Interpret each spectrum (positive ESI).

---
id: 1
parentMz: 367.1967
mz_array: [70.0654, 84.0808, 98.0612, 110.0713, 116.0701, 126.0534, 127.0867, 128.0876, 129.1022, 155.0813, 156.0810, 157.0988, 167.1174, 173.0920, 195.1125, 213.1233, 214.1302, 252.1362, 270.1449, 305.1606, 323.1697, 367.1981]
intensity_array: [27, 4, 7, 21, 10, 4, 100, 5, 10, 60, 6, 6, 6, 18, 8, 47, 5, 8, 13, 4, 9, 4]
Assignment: [M+H]+ of C17H26N4O5; a weak lead is NCC(=O)N1CCCC1C(=O)N1CCCC1C(=O)N1CCCC1C(=O)O or something close to it. Likely class: Polypeptides. Estimated probability 0.60. Retention time: 0.6 min.
Structure candidates for C17H26N4O5 [M+H]+, most likely first: 0.60 NCC(=O)N1CCCC1C(=O)N1CCCC1C(=O)N1CCCC1C(=O)O; 0.03 O=C(O)C1CCCN1C(=O)CNC(=O)C1CCCN1C(=O)C1CCCN1 (in silico); 0.37 something else
Fragment ions: 70.0654 C4H8N+; 84.0808 C5H10N+; 98.0612 C5H8NO+; 110.0713 C5H8N3+; 116.0701 C5H10NO2+; 127.0867 C6H11N2O+; 155.0813 C7H11N2O2+; 156.0810 C11H10N+; 157.0988 C7H13N2O2+; 167.1174 C9H15N2O+; 173.0920 C7H13N2O3+; 195.1125 C10H15N2O2+; 213.1233 C10H17N2O3+; 252.1362 C12H18N3O3+; 270.1449 C12H20N3O4+ (C5H7NO lost); 305.1606 C15H21N4O3+ (C2H6O2 lost); 323.1697 C15H23N4O4+ (C2H4O lost); 367.1981 precursor

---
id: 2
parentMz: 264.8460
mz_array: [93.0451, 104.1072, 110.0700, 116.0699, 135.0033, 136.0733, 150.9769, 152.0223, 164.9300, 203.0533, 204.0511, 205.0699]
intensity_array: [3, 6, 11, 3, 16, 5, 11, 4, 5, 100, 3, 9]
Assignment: Likely inorganic or metal-containing ion. A better scan would help confirm this. Estimated probability 0.70. Retention time: 0.3 min.

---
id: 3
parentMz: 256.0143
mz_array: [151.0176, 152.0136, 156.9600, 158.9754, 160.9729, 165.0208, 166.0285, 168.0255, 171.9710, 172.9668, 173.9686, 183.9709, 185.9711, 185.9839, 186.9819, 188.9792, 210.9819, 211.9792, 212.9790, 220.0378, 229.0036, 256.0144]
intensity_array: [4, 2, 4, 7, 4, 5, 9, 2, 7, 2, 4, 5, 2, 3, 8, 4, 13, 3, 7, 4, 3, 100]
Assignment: lamotrigine, Nc1nnc(-c2cccc(Cl)c2Cl)c(N)n1; C9H7Cl2N5, [M+H]+. No standard was run. Likely class: Benzene and substituted derivatives. Estimated probability 0.98. Retention time: 3.1 min.
Structure candidates for C9H7Cl2N5 [M+H]+, most likely first: 0.98 lamotrigine, Nc1nnc(-c2cccc(Cl)c2Cl)c(N)n1; 0.02 something else
Fragment ions: 165.0208 C8H6ClN2+ (CH2ClN3 lost); 171.9710 C7H4Cl2N+ (C2H4N4 lost); 172.9668 C6H3Cl2N2+ (C3H5N3 lost); 186.9819 C7H5Cl2N2+ (C2H3N3 lost); 211.9792 C8H4Cl2N3+ (CH4N2 lost); 220.0378 C9H7ClN5+ (HCl lost); 229.0036 C8H7Cl2N4+ (HCN lost); 256.0144 precursor

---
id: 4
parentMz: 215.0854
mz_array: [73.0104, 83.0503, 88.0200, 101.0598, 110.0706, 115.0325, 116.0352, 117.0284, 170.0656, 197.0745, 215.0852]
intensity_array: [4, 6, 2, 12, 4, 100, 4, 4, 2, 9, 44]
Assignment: Ion C9H15N2O2S+, likely [M+H]+ of C9H14N2O2S; structure open. Estimated probability 0.70. Retention time: 0.9 min.
Structure candidates for C9H14N2O2S [M+H]+, most likely first: 0.17 4-[(4-methyl-1,3-thiazol-2-yl)amino]pentanoic acid, Cc1csc(NC(C)CCC(=O)O)n1; 0.83 something else
Fragment ions: 83.0503 C5H7O+; 101.0598 C5H9O2+; 115.0325 C4H7N2S+; 197.0745 C9H13N2OS+ (H2O lost); 215.0852 precursor

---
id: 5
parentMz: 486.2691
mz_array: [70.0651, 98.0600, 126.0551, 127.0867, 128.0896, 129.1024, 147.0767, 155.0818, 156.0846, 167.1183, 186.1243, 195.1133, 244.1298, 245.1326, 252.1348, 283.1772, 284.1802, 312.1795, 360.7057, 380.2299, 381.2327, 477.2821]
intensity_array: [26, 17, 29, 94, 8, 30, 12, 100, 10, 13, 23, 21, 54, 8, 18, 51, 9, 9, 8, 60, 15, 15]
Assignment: Tentative composition C25H36N5O5+. This ion alone may not settle the call. Estimated probability 0.65. Retention time: 2.5 min.
Fragment ions: 70.0651 C4H8N+; 98.0600 C5H8NO+; 126.0551 C6H8NO2+; 127.0867 C6H11N2O+; 147.0767 C5H11N2O3+; 155.0818 C7H11N2O2+; 167.1183 C9H15N2O+; 186.1243 C8H16N3O2+; 195.1133 C10H15N2O2+; 244.1298 C10H18N3O4+; 252.1348 C12H18N3O3+

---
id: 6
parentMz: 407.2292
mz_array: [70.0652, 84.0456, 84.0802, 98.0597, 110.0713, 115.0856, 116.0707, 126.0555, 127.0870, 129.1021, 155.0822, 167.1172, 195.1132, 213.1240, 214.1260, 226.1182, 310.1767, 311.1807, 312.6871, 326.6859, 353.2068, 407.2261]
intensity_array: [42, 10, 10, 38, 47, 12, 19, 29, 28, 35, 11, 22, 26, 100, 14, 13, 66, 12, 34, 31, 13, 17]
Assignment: Ion C20H31N4O5+, likely [M+H]+ of C20H30N4O5; structure open. A better scan would help confirm this. Estimated probability 0.88. Retention time: 0.9 min.
Structure candidates for C20H30N4O5 [M+H]+, most likely first: 0.18 O=C(O)C1CCCN1C(=O)C1CCCN1C(=O)C1CCCN1C(=O)C1CCCN1 (in silico); 0.03 O=C(OC(=O)C1CCCN1C(=O)C1CCCN1)C1CCCN1C(=O)C1CCCN1; 0.79 something else
Fragment ions: 70.0652 C4H8N+; 84.0456 C4H6NO+; 84.0802 C5H10N+; 98.0597 C5H8NO+; 110.0713 C5H8N3+; 115.0856 C5H11N2O+; 116.0707 C5H10NO2+; 126.0555 C6H8NO2+; 127.0870 C6H11N2O+; 155.0822 C7H11N2O2+; 167.1172 C9H15N2O+; 195.1132 C10H15N2O2+; 213.1240 C10H17N2O3+; 310.1767 C15H24N3O4+ (C5H7NO lost); 353.2068 C18H29N2O5+ (C2H2N2 lost); 407.2261 precursor

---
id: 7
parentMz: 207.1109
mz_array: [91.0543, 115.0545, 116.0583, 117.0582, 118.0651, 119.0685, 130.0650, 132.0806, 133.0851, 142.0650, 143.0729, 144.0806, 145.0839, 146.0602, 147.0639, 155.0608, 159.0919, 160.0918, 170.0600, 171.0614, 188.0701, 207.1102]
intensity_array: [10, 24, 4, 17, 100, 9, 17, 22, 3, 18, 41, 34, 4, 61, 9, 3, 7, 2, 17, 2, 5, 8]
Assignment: [M+Na]+ of C9H16N2O2, probably N-[3-(2-oxopyrrolidin-1-yl)propyl]acetamide, CC(=O)NCCCN1CCCC1=O. This ion alone may not settle the call. Estimated probability 0.73. Retention time: 1.3 min.
Fragment ions: 91.0543 C7H7+; 115.0545 C9H7+ (H9N2NaO2 lost); 118.0651 C8H8N+ (CH8NNaO2 lost); 130.0650 C9H8N+ (H8NNaO2 lost); 132.0806 C9H10N+ (H6NNaO2 lost); 207.1102 precursor

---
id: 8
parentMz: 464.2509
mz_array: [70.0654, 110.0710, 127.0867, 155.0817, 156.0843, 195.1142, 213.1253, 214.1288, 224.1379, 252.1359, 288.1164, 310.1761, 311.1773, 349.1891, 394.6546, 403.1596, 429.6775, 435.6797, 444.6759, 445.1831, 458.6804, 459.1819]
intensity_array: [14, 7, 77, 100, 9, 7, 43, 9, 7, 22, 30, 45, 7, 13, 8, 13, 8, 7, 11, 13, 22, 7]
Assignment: [M+H]+ of C22H33N5O6; probably NCC(=O)N1CCCC1C(=O)N1CCCC1C(=O)N1CCCC1C(=O)N1CCCC1C(=O)O or a near isomer. Likely class: Polypeptides. Estimated probability 0.76. Retention time: 1.2 min.
Structure candidates for C22H33N5O6 [M+H]+, most likely first: 0.76 NCC(=O)N1CCCC1C(=O)N1CCCC1C(=O)N1CCCC1C(=O)N1CCCC1C(=O)O; 0.24 something else
Fragment ions: 70.0654 C4H8N+; 110.0710 C5H8N3+; 127.0867 C6H11N2O+; 155.0817 C7H11N2O2+; 195.1142 C10H15N2O2+; 288.1164 C11H18N3O6+; 310.1761 C15H24N3O4+; 349.1891 C17H25N4O4+

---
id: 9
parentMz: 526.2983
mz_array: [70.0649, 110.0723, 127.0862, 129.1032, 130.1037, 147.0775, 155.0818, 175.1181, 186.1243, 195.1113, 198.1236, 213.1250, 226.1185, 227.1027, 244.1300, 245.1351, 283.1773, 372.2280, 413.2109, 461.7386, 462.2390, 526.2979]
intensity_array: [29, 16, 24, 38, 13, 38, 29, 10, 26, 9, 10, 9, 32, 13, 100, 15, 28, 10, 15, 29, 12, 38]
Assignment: Ion C23H40N7O7+, likely [M+H]+ of C23H39N7O7; structure open. A better scan would help confirm this. Estimated probability 0.81. Retention time: 0.6 min.
Structure candidates for C23H39N7O7 [M+H]+, most likely first: 0.08 NCCCCC(N)C(=O)NCC(=O)N1CCCC1C(=O)N1CCCC1C(=O)NC(CCC(N)=O)C(=O)O (in silico); 0.04 NCCCCC(NC(=O)C1CCCN1C(=O)CN)C(=O)N1CCCC1C(=O)NC(CCC(N)=O)C(=O)O (in silico); 0.88 something else
Fragment ions: 70.0649 C4H8N+; 110.0723 C5H8N3+; 127.0862 C6H11N2O+; 147.0775 C5H11N2O3+; 155.0818 C7H11N2O2+; 175.1181 C6H15N4O2+; 186.1243 C8H16N3O2+; 198.1236 C9H16N3O2+; 413.2109 C17H29N6O6+; 462.2390 C22H32N5O6+ (CH8N2O lost); 526.2979 precursor

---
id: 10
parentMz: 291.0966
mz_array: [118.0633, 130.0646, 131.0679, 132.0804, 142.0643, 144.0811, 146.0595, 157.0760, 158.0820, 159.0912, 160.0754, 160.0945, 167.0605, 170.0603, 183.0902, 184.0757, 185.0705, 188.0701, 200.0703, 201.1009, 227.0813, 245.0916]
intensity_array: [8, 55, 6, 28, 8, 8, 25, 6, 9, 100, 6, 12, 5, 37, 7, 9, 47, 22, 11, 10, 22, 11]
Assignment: Tentatively Malonyltryptophan, O=C(O)CC(=O)NC(Cc1c[nH]c2ccccc12)C(=O)O (C14H14N2O5, [M+H]+). Likely class: Carboxylic acids and derivatives. Estimated probability 0.66. Retention time: 3.3 min.
Structure candidates for C14H14N2O5 [M+H]+, most likely first: 0.66 Malonyltryptophan, O=C(O)CC(=O)NC(Cc1c[nH]c2ccccc12)C(=O)O; 0.34 something else
Fragment ions: 118.0633 C8H8N+; 130.0646 C9H8N+; 132.0804 C9H10N+; 142.0643 C10H8N+; 144.0811 C10H10N+; 146.0595 C9H8NO+; 157.0760 C10H9N2+; 159.0912 C10H11N2+; 160.0754 C10H10NO+; 167.0605 C11H7N2+; 170.0603 C11H8NO+; 183.0902 C12H11N2+; 184.0757 C12H10NO+; 185.0705 C11H9N2O+; 188.0701 C11H10NO2+; 200.0703 C12H10NO2+ (C2H5NO3 lost); 201.1009 C12H13N2O+ (C2H2O4 lost); 227.0813 C13H11N2O2+ (CH2O2 + H2O lost); 245.0916 C13H13N2O3+ (CH2O2 lost)

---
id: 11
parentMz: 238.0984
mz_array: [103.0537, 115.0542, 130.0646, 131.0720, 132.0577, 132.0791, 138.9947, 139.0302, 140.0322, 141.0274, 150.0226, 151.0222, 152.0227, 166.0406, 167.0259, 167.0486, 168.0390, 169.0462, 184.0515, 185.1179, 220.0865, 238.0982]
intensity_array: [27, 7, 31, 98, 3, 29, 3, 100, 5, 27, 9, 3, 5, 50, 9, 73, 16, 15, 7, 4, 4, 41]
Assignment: Composition C13H17ClNO+; not identified further. Estimated probability 1.00. Retention time: 3.2 min.
Structure candidates for C13H18ClNO2 [M+H-H2O]+, most likely first: 0.30 Radafaxine, CC1NC(C)(C)COC1(O)c1cccc(Cl)c1; 0.21 hydroxybupropion, CC(NC(C)(C)CO)C(=O)c1cccc(Cl)c1; 0.49 something else
Fragment ions: 103.0537 C8H7+; 115.0542 C9H7+; 130.0646 C9H8N+; 132.0791 C9H10N+; 139.0302 C8H8Cl+ (C5H9NO lost); 166.0406 C9H9ClN+ (C4H8O lost); 167.0259 C9H8ClO+ (C4H9N lost); 184.0515 C9H11ClNO+ (C4H6 lost); 220.0865 C13H15ClN+ (H2O lost); 238.0982 precursor

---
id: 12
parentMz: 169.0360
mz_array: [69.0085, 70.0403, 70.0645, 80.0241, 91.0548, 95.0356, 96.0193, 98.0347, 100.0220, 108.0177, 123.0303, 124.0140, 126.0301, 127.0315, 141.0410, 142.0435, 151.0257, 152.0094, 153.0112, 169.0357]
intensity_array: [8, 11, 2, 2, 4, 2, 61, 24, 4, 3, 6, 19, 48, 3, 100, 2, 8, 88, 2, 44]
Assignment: [M+H]+ of C5H4N4O3, probably Uric acid, O=c1[nH]c(=O)c2[nH]c(O)nc2[nH]1. Likely class: Imidazopyrimidines. Estimated probability 0.86. Retention time: 0.3 min.
Structure candidates for C5H4N4O3 [M+H]+, most likely first: 0.86 Uric acid, O=c1[nH]c(=O)c2[nH]c(O)nc2[nH]1; 0.04 2,4-dihydro-1H-pyrazolo[4,3-d]pyrimidine-3,5,7-trione, O=c1[nH]c(=O)c2[nH][nH]c(=O)c2[nH]1; 0.10 something else
Fragment ions: 69.0085 C2HN2O+; 96.0193 C3H2N3O+ (C2H3NO2 lost); 98.0347 C3H4N3O+ (C2HNO2 lost); 123.0303 C4H3N4O+ (CH2O2 lost); 124.0140 C4H2N3O2+ (CH3NO lost); 126.0301 C4H4N3O2+ (HNCO lost); 141.0410 C4H5N4O2+ (CO lost); 151.0257 C5H3N4O2+ (H2O lost); 169.0357 precursor

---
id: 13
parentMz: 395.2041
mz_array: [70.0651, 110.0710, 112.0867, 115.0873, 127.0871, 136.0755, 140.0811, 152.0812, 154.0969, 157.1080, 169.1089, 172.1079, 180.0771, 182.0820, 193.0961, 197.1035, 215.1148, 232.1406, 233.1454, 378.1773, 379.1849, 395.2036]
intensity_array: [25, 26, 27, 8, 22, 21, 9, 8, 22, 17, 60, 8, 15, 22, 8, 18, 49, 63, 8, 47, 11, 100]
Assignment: [M+H]+ of C17H26N6O5; a weak lead is Arg-Gly-Tyr, NC(N)=NCCCC(N)C(=O)NCC(=O)NC(Cc1ccc(O)cc1)C(=O)O or something close to it. Estimated probability 0.51. Retention time: 0.5 min.
Structure candidates for C17H26N6O5 [M+H]+, most likely first: 0.51 Arg-Gly-Tyr, NC(N)=NCCCC(N)C(=O)NCC(=O)NC(Cc1ccc(O)cc1)C(=O)O; 0.49 something else
Fragment ions: 70.0651 C4H8N+; 110.0710 C5H8N3+; 112.0867 C5H10N3+; 115.0873 C5H11N2O+; 127.0871 C6H11N2O+; 136.0755 C8H10NO+; 140.0811 C6H10N3O+; 152.0812 C7H10N3O+; 154.0969 C7H12N3O+; 157.1080 C6H13N4O+; 169.1089 C7H13N4O+; 172.1079 C7H14N3O2+; 180.0771 C8H10N3O2+; 182.0820 C9H12NO3+; 193.0961 C10H13N2O2+; 197.1035 C8H13N4O2+; 215.1148 C8H15N4O3+; 232.1406 C8H18N5O3+; 378.1773 C17H24N5O5+ (NH3 lost); 395.2036 precursor

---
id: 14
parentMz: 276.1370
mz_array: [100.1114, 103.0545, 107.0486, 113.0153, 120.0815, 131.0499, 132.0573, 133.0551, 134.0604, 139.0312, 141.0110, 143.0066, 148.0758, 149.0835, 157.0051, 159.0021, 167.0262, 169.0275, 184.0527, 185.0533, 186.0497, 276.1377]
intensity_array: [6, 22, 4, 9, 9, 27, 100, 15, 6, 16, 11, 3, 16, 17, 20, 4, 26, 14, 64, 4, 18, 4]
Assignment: Reads as calcium adduct ion (CaC10H24N2O4+). Estimated probability 0.52. Retention time: 1.5 min.

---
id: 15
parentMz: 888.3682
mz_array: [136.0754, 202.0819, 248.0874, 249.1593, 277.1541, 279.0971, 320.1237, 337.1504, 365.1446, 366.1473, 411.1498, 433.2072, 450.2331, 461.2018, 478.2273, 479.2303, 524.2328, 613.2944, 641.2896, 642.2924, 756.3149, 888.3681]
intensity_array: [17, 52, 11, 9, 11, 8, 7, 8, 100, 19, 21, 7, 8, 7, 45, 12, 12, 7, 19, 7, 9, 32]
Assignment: Ion C39H54N9O15+, likely [M+H]+ of C39H53N9O15; structure open. A better scan would help confirm this. Estimated probability 0.77. Retention time: 3.0 min.
Structure candidates for C39H53N9O15 [M+H]+, most likely first: 0.10 CC(C)CC(NC(=O)C(Cc1ccc(O)cc1)NC(=O)C(CC(N)=O)NC(=O)C(N)CO)C(=O)NC(Cc1ccc(O)cc1)C(=O)NC(CC(=O)O)C(=O)NC(CC(N)=O)C(=O)O (in silico); 0.90 something else
Fragment ions: 136.0754 C8H10NO+; 888.3681 precursor

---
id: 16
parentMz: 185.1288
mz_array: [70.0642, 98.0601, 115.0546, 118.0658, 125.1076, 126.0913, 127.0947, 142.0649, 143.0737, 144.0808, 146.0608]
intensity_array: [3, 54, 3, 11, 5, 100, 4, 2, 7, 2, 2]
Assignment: [M+H]+ of C9H16N2O2, probably N-[3-(2-oxopyrrolidin-1-yl)propyl]acetamide, CC(=O)NCCCN1CCCC1=O. Likely class: Pyrrolidines. Estimated probability 0.78. Retention time: 1.3 min.
Structure candidates for C9H16N2O2 [M+H]+, most likely first: 0.78 N-[3-(2-oxopyrrolidin-1-yl)propyl]acetamide, CC(=O)NCCCN1CCCC1=O; 0.22 something else
Fragment ions: 98.0601 C5H8NO+ (C4H9NO lost); 118.0658 C8H8N+ (CH9NO2 lost); 125.1076 C7H13N2+ (C2H4O2 lost); 126.0913 C7H12NO+ (*CCCN1CCCC1=O)

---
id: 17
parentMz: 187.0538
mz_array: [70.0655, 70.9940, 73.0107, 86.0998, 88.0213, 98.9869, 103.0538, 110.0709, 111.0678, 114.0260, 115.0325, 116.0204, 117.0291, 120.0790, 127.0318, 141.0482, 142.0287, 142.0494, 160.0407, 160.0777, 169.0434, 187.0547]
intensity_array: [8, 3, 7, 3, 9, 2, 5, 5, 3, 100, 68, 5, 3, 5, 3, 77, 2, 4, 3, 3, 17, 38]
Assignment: Ion C7H11N2O2S+, likely [M+H]+ of C7H10N2O2S; structure open. Estimated probability 0.71. Retention time: 0.5 min.
Fragment ions: 70.0655 C4H8N+; 73.0107 C3H5S+; 88.0213 C3H6NS+ (C4H5NO2 lost); 115.0325 C4H7N2S+ (C3H4O2 lost); 141.0482 C6H9N2S+ (CH2O2 lost); 169.0434 C7H9N2OS+ (H2O lost); 187.0547 precursor

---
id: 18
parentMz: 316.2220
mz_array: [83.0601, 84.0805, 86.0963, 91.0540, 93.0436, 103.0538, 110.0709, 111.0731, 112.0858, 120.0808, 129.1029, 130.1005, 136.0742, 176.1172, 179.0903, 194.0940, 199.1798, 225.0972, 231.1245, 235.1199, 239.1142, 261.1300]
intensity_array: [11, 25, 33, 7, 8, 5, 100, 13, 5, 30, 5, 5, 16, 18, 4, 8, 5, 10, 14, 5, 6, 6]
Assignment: Ion C15H30N3O4+, likely [M+H]+ of C15H29N3O4; structure open. A better scan would help confirm this. Estimated probability 0.83. Retention time: 2.7 min.
Fragment ions: 83.0601 C4H7N2+; 84.0805 C5H10N+; 86.0963 C5H12N+; 91.0540 C7H7+; 93.0436 C5H5N2+; 103.0538 C8H7+; 110.0709 C5H8N3+; 112.0858 C5H10N3+; 120.0808 C8H10N+; 136.0742 C8H10NO+; 199.1798 C11H23N2O+

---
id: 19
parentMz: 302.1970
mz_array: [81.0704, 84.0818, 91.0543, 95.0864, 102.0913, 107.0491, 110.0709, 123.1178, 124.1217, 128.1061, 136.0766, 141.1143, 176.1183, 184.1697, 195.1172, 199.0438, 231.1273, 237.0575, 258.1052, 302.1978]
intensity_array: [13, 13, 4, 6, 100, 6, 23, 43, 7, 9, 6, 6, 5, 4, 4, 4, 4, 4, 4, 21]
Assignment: Tentatively CC1(C)CC(OC(=O)CCC(=O)O)CC(C)(C)N1CCO (C15H27NO5, [M+H]+). Estimated probability 0.62. Retention time: 1.3 min.
Structure candidates for C15H27NO5 [M+H]+, most likely first: 0.62 CC1(C)CC(OC(=O)CCC(=O)O)CC(C)(C)N1CCO; 0.05 CC1(C)CC(O)CC(C)(C)N1CCOC(=O)CCC(=O)O; 0.04 CCON1C(C)(C)CC(OC(=O)CCC(=O)O)CC1(C)C; 0.03 CC(O)N1C(C)(C)CC(OC(=O)CCC(=O)O)CC1(C)C; 0.26 something else
Fragment ions: 81.0704 C6H9+; 84.0818 C5H10N+; 95.0864 C7H11+; 102.0913 C5H12NO+; 107.0491 C7H7O+; 123.1178 C9H15+; 128.1061 C7H14NO+; 136.0766 C8H10NO+; 302.1978 precursor

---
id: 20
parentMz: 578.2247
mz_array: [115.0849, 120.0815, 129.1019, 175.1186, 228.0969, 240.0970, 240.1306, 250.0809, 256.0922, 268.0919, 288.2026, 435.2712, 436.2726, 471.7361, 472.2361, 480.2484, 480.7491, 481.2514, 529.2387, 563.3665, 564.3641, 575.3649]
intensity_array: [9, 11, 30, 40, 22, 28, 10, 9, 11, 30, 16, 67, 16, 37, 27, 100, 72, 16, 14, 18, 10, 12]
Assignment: Composition C27H33N5NaO8+; not identified further. This ion alone may not settle the call. Much of the strong signal is not assigned to this ion. Retention time: 3.0 min.

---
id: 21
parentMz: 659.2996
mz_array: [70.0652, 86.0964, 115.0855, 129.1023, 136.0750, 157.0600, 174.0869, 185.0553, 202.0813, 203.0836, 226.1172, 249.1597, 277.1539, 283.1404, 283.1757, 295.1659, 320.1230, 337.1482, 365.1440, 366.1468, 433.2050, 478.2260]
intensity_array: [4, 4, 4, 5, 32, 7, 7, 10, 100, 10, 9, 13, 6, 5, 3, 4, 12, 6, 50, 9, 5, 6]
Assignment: Ion C31H43N6O10+, likely [M+H]+ of C31H42N6O10; structure open. A better scan would help confirm this. Estimated probability 0.85. Retention time: 3.2 min.
Fragment ions: 86.0964 C5H12N+; 136.0750 C8H10NO+; 157.0600 C6H9N2O3+; 174.0869 C6H12N3O3+; 202.0813 C7H12N3O4+; 249.1597 C14H21N2O2+; 277.1539 C15H21N2O3+

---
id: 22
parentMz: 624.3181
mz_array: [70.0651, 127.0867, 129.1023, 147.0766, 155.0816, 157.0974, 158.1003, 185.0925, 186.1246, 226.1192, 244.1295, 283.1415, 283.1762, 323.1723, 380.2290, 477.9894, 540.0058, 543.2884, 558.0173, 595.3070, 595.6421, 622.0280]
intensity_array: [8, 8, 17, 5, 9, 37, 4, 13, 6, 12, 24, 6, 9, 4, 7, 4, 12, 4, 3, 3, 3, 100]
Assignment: Tentative composition C28H50NO14+. The call may need more than this one scan. Much of the strong signal is not assigned to this ion. Retention time: 2.5 min.

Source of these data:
Organism or sample type: Homo sapiens
Instrument: maXis
Material: saliva
Extract: methanol
Time: time point 4
Method: Vials
Data set: SEED - Saliva Metabolomics
Tags: SEED, Saliva
MassIVE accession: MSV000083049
